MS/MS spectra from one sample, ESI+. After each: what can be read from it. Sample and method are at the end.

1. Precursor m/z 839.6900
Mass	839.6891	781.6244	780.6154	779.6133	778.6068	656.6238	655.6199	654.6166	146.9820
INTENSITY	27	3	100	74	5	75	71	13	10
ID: Tentative composition C47H95N2NaO6P+. The selected precursor is its M+2 isotope peak. tR 24.2 min.

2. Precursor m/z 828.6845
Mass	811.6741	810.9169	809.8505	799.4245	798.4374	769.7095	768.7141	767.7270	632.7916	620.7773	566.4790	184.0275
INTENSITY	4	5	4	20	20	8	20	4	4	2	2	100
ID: Tentative composition C48H95NO7P+. A better scan would help confirm this. tR 24.1 min.
Fragment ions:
m/z 184.0275 C8H9O3P+•

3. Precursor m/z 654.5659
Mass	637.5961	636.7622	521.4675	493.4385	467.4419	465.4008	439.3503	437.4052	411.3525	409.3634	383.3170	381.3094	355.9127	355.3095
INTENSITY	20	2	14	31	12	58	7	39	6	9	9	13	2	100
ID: Tentative composition C39H76NO6+. tR 23.7 min.

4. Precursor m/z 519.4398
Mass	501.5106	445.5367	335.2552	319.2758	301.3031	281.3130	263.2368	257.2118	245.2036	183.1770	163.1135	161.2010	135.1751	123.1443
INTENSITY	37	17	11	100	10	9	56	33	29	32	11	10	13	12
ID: Tentative composition C33H59O4+. Much of the strong signal is not assigned to this ion. tR 23.8 min.

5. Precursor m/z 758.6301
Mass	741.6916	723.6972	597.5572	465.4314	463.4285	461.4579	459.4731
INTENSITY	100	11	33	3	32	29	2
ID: Composition C47H84NO6+; not identified further. A better scan would help confirm this. Much of the strong signal is not assigned to this ion. tR 24.3 min.

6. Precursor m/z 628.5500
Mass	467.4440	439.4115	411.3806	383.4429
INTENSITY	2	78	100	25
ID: Composition C37H74NO6+; not identified further. A better scan would help confirm this. tR 23.4 min.

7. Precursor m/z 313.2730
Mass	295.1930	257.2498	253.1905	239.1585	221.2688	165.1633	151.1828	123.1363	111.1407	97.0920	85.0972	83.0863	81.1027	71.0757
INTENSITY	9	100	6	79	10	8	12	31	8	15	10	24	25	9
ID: Tentative composition C19H37O3+. Much of the strong signal is not assigned to this ion. tR 23.3 min.

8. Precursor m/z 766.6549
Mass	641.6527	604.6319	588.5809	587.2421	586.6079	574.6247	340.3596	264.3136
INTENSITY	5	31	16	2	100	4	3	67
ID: Composition C46H88NO7+; not identified further. A better scan would help confirm this. tR 23.5 min.

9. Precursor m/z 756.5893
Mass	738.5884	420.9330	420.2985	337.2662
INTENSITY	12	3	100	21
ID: Tentative composition C43H83NO7P+. tR 23.3 min.

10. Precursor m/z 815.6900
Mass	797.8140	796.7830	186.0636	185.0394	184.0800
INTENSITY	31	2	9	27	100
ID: Tentative composition C47H94N2O6P+. The selected precursor is its M+2 isotope peak. tR 23.4 min.

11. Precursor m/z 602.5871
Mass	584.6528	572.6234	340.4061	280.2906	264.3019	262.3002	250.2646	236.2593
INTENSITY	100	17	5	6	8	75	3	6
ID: Composition C40H76NO2+; not identified further. A better scan would help confirm this. Much of the strong signal is not assigned to this ion. tR 23.7 min.

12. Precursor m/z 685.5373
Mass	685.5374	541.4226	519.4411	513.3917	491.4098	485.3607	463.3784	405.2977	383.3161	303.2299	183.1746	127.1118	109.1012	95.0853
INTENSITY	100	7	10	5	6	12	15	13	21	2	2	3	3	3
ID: Tentative composition C41H74NaO6+. tR 23.8 min.
Fragment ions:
m/z 95.0853 C7H11+
m/z 109.1012 C8H13+
m/z 127.1118 C8H15O+
m/z 183.1746 C12H23O+
m/z 303.2299 C18H32NaO2+
m/z 383.3161 C23H43O4+
m/z 405.2977 C23H42NaO4+
m/z 463.3784 C29H51O4+
m/z 485.3607 C29H50NaO4+
m/z 491.4098 C31H55O4+
m/z 513.3917 C31H54NaO4+
m/z 519.4411 C33H59O4+
m/z 541.4226 C33H58NaO4+
m/z 685.5374 C41H74NaO6+ (precursor)

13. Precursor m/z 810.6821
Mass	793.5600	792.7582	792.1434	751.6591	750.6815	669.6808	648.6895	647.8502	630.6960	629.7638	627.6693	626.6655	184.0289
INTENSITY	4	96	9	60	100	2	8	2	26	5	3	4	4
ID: Composition C48H92NO8+; not identified further. A better scan would help confirm this. tR 23.5 min.

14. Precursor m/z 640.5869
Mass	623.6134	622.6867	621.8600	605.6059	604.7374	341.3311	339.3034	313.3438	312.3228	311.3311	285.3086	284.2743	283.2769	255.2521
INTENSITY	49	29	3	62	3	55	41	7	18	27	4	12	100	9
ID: Tentative composition C39H78NO5+. Much of the strong signal is not assigned to this ion. tR 24.3 min.

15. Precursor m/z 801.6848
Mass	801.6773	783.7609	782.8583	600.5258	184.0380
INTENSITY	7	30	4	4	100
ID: Tentative composition C46H94N2O6P+. A better scan would help confirm this. tR 24.0 min.
Fragment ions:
m/z 184.0380 C4H11NO5P+
m/z 801.6773 C46H94N2O6P+ (precursor)

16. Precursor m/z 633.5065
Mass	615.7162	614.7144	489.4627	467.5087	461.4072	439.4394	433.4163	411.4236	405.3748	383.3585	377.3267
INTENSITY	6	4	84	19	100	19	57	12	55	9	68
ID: Composition C37H70NaO6+; not identified further. A better scan would help confirm this. tR 23.5 min.

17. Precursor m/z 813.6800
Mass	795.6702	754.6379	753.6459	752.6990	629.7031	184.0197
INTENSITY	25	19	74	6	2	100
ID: Tentative composition C47H94N2O6P+. A better scan would help confirm this. tR 23.6 min.

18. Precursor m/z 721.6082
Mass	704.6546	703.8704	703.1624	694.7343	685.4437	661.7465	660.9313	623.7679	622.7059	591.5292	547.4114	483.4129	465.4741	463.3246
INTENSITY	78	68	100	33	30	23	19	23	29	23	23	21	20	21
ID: Composition C43H81N2O6+; not identified further. Another ion of the same compound would help confirm this. tR 23.8 min.

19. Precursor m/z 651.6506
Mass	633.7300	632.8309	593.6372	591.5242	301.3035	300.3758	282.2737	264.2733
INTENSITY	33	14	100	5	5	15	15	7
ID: Reads as inorganic or metal-containing ion. A better scan would help confirm this. tR 24.0 min.

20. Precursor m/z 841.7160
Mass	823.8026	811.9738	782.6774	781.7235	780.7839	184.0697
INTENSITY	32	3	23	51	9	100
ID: Tentative composition C49H98N2O6P+. tR 24.1 min.

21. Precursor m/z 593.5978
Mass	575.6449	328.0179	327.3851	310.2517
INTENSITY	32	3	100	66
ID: Tentative composition C38H77N2O2+. A better scan would help confirm this. tR 23.9 min.

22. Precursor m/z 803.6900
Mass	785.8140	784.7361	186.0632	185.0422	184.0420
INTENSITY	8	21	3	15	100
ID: Tentative composition C46H94N2O6P+. The selected precursor is its M+2 isotope peak. tR 23.8 min.

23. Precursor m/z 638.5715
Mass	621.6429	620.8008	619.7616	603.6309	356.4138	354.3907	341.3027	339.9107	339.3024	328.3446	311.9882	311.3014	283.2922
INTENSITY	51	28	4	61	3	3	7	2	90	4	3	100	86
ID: Composition C39H76NO5+; not identified further. A better scan would help confirm this. Much of the strong signal is not assigned to this ion. tR 23.5 min.

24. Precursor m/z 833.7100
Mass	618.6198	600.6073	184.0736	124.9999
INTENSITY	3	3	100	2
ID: Ion C47H98N2O7P+, likely [M+H]+ of C47H97N2O7P; structure open. A better scan would help confirm this. tR 23.7 min.
Fragment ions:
m/z 184.0736 C5H15NO4P+

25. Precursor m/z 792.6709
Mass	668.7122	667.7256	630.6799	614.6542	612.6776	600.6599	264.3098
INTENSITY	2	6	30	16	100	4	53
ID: Composition C48H90NO7+; not identified further. A better scan would help confirm this. tR 23.5 min.

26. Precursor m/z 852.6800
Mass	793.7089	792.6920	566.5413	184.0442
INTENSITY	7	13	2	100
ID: Tentative composition C50H95NO7P+. A better scan would help confirm this. tR 23.9 min.

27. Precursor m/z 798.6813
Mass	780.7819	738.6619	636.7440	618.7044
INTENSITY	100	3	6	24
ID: Composition C47H92NO8+; not identified further. A better scan would help confirm this. Much of the strong signal is not assigned to this ion. tR 24.0 min.

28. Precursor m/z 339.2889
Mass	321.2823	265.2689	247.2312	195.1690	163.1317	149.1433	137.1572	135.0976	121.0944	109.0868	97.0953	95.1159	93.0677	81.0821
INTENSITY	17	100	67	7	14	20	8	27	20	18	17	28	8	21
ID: Composition C21H39O3+; not identified further. A better scan would help confirm this. Much of the strong signal is not assigned to this ion. tR 23.4 min.

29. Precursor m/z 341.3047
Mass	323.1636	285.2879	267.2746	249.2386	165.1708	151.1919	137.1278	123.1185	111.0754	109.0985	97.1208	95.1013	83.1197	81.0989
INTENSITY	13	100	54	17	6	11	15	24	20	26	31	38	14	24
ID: Composition C21H41O3+; not identified further. A better scan would help confirm this. Much of the strong signal is not assigned to this ion. tR 24.3 min.

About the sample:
Organism or sample type: Homo sapiens
Acquired on: LTQ Velos ETD
Study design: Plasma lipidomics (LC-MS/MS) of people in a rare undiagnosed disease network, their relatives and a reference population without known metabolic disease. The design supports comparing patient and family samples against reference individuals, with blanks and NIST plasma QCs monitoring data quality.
Material: blood plasma
Method: LC-MS/MS lipidomics positive mode
Clinical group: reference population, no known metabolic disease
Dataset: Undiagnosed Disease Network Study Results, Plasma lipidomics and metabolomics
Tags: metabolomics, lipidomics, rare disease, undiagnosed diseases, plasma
